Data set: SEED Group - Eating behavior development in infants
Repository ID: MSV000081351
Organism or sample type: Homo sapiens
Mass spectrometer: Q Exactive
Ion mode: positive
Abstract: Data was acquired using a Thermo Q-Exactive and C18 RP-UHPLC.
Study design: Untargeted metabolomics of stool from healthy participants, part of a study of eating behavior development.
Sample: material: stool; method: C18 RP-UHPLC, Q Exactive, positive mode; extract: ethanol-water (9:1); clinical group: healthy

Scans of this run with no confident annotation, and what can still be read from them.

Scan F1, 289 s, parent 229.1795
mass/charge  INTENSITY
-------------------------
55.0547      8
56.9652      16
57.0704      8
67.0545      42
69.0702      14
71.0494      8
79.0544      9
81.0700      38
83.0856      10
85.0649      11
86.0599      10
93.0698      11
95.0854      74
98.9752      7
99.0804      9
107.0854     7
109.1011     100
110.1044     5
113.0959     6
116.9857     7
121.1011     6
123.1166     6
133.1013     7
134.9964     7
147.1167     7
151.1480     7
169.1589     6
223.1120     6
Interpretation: Likely formula C13H24O3 ([M+H]+, ion C13H25O3+). Estimated probability 0.72.
Peaks: 169.1589: C11H21O+ (loss of C2H4O2) | 151.1480: C11H19+ (loss of C2H6O3) | 147.1167: C11H15+ (loss of C2H10O3) | 123.1166: C9H15+ | 121.1011: C9H13+ | 113.0959: C7H13O+ | 109.1011: C8H13+ | 107.0854: C8H11+ | 99.0804: C6H11O+ | 95.0854: C7H11+ | 93.0698: C7H9+ | 85.0649: C5H9O+ | 83.0856: C6H11+ | 81.0700: C6H9+ | 79.0544: C6H7+ | 71.0494: C4H7O+ | 69.0702: C5H9+ | 67.0545: C5H7+ | 57.0704: C4H9+ | 55.0547: C4H7+

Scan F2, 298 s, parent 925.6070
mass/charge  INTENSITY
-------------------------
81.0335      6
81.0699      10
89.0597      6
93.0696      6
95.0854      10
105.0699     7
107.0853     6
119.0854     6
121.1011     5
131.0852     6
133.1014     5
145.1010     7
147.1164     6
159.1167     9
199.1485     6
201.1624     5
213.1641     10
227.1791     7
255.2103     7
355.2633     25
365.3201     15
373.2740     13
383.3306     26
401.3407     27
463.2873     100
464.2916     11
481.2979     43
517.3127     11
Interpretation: Small ions: 159.1167 C12H15+, 147.1164 C11H15+, 145.1010 C11H13+, 131.0852 C10H11+, 121.1011 C9H13+, 119.0854 C9H11+, 107.0853 C8H11+, 105.0699 C8H9+, 95.0854 C7H11+, 93.0696 C7H9+, 89.0597 C4H9O2+, 81.0699 C6H9+, 81.0335 C5H5O+. No confident formula. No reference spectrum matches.

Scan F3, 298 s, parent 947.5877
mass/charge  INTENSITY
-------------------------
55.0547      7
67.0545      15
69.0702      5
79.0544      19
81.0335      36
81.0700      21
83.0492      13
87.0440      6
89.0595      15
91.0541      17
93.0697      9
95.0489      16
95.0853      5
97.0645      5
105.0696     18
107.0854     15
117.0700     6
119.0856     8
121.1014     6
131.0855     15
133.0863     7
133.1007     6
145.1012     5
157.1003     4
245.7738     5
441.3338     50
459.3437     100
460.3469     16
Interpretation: Best ion formula, uncertain: C54H84NaO12+. This ion alone may not settle the call. Estimated probability 0.63.
Peaks: 459.3437: C27H48NaO4+ | 157.1003: C12H13+ | 145.1012: C11H13+ | 131.0855: C10H11+ | 121.1014: C9H13+ | 119.0856: C9H11+ | 117.0700: C9H9+ | 107.0854: C8H11+ | 105.0696: C8H9+ | 97.0645: C6H9O+ | 95.0853: C7H11+ | 95.0489: C6H7O+ | 93.0697: C7H9+ | 91.0541: C7H7+ | 87.0440: C4H7O2+ | 83.0492: C5H7O+ | 81.0700: C6H9+ | 81.0335: C5H5O+ | 79.0544: C6H7+ | 69.0702: C5H9+ | 67.0545: C5H7+ | 55.0547: C4H7+

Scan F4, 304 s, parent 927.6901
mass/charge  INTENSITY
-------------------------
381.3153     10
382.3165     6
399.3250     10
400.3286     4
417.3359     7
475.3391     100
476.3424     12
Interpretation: Tentatively 5beta-cholestane-3alpha,7alpha,12alpha,24,26-pentol, CC(CO)C(O)CCC(C)C1CCC2C3C(O)CC4CC(O)CCC4(C)C3CC(O)C12C or a related isomer (C27H48O5, [2M+Na]+). This ion alone may not settle the call. Estimated probability 0.64.
Peaks: 417.3359: C27H45O3+ | 381.3153: C27H41O+

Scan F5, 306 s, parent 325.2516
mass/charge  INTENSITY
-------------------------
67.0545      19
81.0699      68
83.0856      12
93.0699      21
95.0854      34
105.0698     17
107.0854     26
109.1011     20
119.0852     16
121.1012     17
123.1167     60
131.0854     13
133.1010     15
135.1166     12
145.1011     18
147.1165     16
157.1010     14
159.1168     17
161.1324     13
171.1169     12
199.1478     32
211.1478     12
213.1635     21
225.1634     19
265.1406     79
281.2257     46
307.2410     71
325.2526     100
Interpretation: The ion is C23H33O+. Estimated probability 0.95.
Peaks: 325.2526: C23H33O+ precursor | 307.2410: C23H31+ (loss of H2O) | 281.2257: C21H29+ (loss of C2H4O) | 225.1634: C17H21+ | 213.1635: C16H21+ | 211.1478: C16H19+ | 199.1478: C15H19+ | 171.1169: C13H15+ | 161.1324: C12H17+ | 159.1168: C12H15+ | 157.1010: C12H13+ | 147.1165: C11H15+ | 145.1011: C11H13+ | 135.1166: C10H15+ | 131.0854: C10H11+ | 123.1167: C9H15+ | 121.1012: C9H13+ | 119.0852: C9H11+ | 109.1011: C8H13+ | 107.0854: C8H11+ | 105.0698: C8H9+ | 95.0854: C7H11+ | 93.0699: C7H9+ | 83.0856: C6H11+ | 81.0699: C6H9+ | 67.0545: C5H7+

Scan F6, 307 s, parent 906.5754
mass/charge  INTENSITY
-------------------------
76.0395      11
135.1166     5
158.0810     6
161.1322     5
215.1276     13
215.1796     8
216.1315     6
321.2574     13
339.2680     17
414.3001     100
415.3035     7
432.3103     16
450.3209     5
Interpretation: Small ions: 158.0810 C7H12NO3+, 135.1166 C10H15+, 76.0395 C2H6NO2+. No confident formula. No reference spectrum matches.

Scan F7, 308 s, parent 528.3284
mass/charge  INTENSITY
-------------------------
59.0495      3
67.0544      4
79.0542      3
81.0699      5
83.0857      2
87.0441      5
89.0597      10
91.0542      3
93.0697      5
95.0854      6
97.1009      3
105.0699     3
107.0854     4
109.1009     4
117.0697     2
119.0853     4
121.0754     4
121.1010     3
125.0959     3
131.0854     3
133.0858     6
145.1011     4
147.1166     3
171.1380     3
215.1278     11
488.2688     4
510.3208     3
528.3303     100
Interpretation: A weak lead: CAR 22:5;O2, C29H47NO6, [M+Na]+. This ion alone may not settle the call. Estimated probability 0.53.
Peaks: 528.3303: C29H47NNaO6+ precursor | 510.3208: C29H45NNaO5+ (loss of H2O) | 215.1278: C11H19O4+ | 171.1380: C10H19O2+ | 147.1166: C11H15+ | 145.1011: C11H13+ | 131.0854: C10H11+ | 125.0959: C8H13O+ | 121.1010: C9H13+ | 119.0853: C9H11+ | 117.0697: C9H9+ | 109.1009: C8H13+ | 107.0854: C8H11+ | 105.0699: C8H9+ | 97.1009: C7H13+ | 95.0854: C7H11+ | 93.0697: C7H9+ | 91.0542: C7H7+ | 87.0441: C4H7O2+ | 83.0857: C6H11+ | 81.0699: C6H9+ | 79.0542: C6H7+ | 67.0544: C5H7+ | 59.0495: C3H7O+

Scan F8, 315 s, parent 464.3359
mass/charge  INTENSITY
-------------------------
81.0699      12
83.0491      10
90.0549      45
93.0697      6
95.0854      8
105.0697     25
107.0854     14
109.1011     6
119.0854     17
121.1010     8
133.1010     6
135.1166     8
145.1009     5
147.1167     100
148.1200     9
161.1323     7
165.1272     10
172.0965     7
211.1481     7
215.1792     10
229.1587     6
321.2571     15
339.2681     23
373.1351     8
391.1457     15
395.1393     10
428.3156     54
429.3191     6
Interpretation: [M+H]+ of C27H45NO5; probably Ala-DCA, CC(NC(=O)CCC(C)C1CCC2C3CCC4CC(O)CCC4(C)C3CC(O)C12C)C(=O)O or a near isomer. Likely class: Steroids and steroid derivatives. Estimated probability 0.86.
Peaks: 428.3156: C27H42NO3+ (loss of 2 H2O) | 339.2681: C24H35O+ | 321.2571: C24H33+ | 229.1587: C16H21O+ | 215.1792: C16H23+ | 211.1481: C16H19+ | 172.0965: C8H14NO3+ | 165.1272: C11H17O+ | 161.1323: C12H17+ | 147.1167: C11H15+ | 145.1009: C11H13+ | 135.1166: C10H15+ | 121.1010: C9H13+ | 119.0854: C9H11+ | 109.1011: C8H13+ | 107.0854: C8H11+ | 105.0697: C8H9+ | 95.0854: C7H11+ | 93.0697: C7H9+ | 90.0549: C3H8NO2+ | 83.0491: C5H7O+ | 81.0699: C6H9+
